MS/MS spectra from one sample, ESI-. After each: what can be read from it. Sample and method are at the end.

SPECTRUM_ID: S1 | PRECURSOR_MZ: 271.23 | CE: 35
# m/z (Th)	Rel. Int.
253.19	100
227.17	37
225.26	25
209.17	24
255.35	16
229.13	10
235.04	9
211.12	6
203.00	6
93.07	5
Ion formula probably C16H31O3-. The call may need more than this one scan. Retention 4836 s.

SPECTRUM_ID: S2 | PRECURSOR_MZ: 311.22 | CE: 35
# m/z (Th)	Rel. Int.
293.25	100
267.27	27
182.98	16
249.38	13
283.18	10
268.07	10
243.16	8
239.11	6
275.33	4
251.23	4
Ion formula probably C18H31O4-. The call may need more than this one scan. Retention 4837 s.

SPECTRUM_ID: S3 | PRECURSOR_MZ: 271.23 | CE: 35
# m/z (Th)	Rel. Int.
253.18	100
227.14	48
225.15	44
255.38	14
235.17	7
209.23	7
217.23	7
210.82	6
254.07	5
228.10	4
Ion formula probably C16H31O3-. The call may need more than this one scan. Retention 4842 s.

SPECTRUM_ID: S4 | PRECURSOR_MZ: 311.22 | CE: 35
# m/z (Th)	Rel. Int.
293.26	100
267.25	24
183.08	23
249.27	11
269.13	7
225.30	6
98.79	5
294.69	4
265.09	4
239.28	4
Ion formula probably C18H31O4-. The call may need more than this one scan. Retention 4851 s.

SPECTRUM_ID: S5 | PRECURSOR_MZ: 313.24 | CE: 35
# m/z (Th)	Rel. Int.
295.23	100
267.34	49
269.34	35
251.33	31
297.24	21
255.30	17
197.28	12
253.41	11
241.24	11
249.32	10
Ion formula probably C18H33O4-. The call may need more than this one scan. Retention 4856 s.

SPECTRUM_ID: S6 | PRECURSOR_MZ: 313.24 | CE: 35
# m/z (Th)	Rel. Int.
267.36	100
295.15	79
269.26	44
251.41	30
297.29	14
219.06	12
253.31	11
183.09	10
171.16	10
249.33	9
Ion formula probably C18H33O4-. The call may need more than this one scan. Retention 4862 s.

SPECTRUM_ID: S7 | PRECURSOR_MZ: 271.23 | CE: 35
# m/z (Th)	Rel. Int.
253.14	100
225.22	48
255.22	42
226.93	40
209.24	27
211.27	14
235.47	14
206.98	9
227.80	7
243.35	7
Ion formula probably C16H31O3-. The call may need more than this one scan. Retention 4876 s.

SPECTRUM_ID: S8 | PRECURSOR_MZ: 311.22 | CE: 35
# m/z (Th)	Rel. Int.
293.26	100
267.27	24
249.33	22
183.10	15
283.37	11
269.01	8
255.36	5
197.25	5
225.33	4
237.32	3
Ion formula probably C18H31O4-. The call may need more than this one scan. Retention 4879 s.

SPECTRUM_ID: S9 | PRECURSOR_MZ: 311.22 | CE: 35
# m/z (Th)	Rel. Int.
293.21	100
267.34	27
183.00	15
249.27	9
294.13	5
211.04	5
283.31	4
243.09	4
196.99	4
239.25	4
Ion formula probably C18H31O4-. The call may need more than this one scan. Retention 4881 s.

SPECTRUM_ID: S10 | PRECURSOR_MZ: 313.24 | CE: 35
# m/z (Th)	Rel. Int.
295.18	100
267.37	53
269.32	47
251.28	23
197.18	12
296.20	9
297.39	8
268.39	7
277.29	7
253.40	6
Ion formula probably C18H33O4-. The call may need more than this one scan. Retention 4890 s.

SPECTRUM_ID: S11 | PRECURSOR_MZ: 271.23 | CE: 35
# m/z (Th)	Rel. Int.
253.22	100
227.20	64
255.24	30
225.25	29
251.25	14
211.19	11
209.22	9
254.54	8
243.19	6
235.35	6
Ion formula probably C16H31O3-. The call may need more than this one scan. Retention 4906 s.

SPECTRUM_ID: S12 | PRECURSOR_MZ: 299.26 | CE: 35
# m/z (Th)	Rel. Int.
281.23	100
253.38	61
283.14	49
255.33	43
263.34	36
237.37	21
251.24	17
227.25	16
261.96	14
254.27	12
Ion formula probably C18H35O3-. The call may need more than this one scan. Retention 4909 s.

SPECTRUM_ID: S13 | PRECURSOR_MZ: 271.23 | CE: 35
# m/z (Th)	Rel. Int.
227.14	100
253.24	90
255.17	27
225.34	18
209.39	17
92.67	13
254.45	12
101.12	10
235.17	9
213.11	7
Ion formula probably C16H31O3-. The call may need more than this one scan. Retention 4909 s.

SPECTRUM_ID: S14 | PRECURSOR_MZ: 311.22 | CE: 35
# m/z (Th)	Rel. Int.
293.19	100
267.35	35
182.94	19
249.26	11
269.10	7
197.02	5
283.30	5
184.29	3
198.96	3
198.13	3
Ion formula probably C18H31O4-. The call may need more than this one scan. The spectrum may be mixed. Retention 4910 s.

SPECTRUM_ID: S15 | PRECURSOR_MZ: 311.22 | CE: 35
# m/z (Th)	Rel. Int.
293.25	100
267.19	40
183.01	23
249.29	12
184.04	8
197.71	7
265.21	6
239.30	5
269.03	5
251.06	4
Ion formula probably C18H31O4-. The call may need more than this one scan. Retention 4912 s.

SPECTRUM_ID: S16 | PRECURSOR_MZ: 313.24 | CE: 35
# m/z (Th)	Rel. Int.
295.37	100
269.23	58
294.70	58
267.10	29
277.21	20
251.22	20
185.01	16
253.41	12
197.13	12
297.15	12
Ion formula probably C18H33O4-. The call may need more than this one scan. Retention 4920 s.

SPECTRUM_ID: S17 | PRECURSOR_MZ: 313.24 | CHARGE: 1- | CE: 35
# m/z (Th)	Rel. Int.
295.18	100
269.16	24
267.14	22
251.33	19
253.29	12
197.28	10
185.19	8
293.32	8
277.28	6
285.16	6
Ion formula probably C18H33O4-. The call may need more than this one scan. Retention 4923 s.

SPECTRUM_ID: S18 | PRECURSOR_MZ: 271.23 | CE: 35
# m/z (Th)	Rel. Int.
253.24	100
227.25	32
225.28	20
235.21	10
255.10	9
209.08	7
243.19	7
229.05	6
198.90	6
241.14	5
Ion formula probably C16H31O3-. The call may need more than this one scan. Retention 4937 s.

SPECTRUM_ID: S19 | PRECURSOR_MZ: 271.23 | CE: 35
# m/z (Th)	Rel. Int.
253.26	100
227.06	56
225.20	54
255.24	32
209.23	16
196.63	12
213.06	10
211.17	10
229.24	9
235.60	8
Ion formula probably C16H31O3-. The call may need more than this one scan. Retention 4941 s.

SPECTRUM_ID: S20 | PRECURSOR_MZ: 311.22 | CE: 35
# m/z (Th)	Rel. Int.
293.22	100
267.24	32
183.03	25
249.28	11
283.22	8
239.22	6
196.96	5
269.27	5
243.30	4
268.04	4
Ion formula probably C18H31O4-. The call may need more than this one scan. Retention 4943 s.

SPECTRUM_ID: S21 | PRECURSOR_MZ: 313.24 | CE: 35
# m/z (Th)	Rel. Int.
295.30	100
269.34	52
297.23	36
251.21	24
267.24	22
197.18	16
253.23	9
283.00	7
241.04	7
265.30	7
Ion formula probably C18H33O4-. The call may need more than this one scan. Retention 4945 s.

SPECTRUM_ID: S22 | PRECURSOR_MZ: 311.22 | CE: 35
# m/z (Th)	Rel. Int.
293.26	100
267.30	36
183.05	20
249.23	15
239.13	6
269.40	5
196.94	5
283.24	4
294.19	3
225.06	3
Ion formula probably C18H31O4-. The call may need more than this one scan. Retention 4946 s.

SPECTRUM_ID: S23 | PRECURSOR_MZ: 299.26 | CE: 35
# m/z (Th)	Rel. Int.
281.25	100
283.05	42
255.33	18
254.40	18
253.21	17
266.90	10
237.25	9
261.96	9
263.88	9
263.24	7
Ion formula probably C18H35O3-. The call may need more than this one scan. Retention 4965 s.

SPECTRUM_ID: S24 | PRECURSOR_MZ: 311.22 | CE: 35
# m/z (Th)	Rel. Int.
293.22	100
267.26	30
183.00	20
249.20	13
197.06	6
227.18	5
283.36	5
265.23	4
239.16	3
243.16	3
Ion formula probably C18H31O4-. The call may need more than this one scan. Retention 4968 s.

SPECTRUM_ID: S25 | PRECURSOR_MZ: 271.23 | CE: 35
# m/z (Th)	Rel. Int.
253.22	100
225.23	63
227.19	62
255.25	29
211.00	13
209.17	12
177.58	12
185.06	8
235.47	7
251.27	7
Ion formula probably C16H31O3-. The call may need more than this one scan. Retention 4969 s.

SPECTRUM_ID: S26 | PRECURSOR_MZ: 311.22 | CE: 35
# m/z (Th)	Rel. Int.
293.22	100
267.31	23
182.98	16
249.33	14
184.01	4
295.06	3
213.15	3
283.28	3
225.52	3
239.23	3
Ion formula probably C18H31O4-. The call may need more than this one scan. Retention 4972 s.

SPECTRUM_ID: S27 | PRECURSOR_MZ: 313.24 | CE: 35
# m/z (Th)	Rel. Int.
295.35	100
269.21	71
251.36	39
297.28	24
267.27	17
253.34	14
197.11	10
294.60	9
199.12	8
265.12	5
Ion formula probably C18H33O4-. The call may need more than this one scan. Retention 4974 s.

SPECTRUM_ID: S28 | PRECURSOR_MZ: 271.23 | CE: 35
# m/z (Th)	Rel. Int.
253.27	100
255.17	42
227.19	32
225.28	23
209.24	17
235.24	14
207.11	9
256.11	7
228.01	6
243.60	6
Ion formula probably C16H31O3-. The call may need more than this one scan. Retention 4974 s.

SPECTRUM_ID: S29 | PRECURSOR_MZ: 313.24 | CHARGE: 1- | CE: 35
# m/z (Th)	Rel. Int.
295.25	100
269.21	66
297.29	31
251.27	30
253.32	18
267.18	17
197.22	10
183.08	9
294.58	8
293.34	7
Ion formula probably C18H33O4-. The call may need more than this one scan. Retention 4976 s.

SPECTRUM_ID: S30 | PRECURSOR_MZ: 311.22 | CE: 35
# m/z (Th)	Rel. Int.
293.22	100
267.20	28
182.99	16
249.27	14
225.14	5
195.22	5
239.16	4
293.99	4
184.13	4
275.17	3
Ion formula probably C18H31O4-. The call may need more than this one scan. Retention 5002 s.

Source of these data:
Mass spectrometer: LTQ-FT (Thermo Fisher Scientific)
Sample: a blank or control run
Study: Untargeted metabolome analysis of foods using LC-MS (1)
